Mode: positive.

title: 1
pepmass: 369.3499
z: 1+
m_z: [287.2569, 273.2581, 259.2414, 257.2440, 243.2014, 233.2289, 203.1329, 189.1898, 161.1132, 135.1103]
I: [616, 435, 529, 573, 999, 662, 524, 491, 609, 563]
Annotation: Tentative composition C27H45+. Some main peaks are unassigned, so the spectrum may be mixed. Retention 28.4 min.

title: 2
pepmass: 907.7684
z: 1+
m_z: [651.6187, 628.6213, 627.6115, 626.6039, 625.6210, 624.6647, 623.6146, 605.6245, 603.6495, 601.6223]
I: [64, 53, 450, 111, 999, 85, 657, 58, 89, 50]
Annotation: Ion formula C57H104NaO6+; adduct and structure open. This scan alone may not settle the call. Retention 28.4 min.

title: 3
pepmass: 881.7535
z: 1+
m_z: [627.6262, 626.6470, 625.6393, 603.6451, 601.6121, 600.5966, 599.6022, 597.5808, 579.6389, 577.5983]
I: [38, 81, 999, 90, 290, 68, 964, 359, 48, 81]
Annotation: Ion formula C55H102NaO6+; adduct and structure open. This scan alone may not settle the call. Retention 28.4 min.

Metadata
Source: Homo sapiens
MS platform: LTQ Velos ETD
Study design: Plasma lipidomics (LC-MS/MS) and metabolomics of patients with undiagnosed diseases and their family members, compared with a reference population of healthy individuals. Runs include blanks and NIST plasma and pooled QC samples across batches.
Run details: method: LC-MS/MS lipidomics, positive mode; material: blood plasma
Dataset: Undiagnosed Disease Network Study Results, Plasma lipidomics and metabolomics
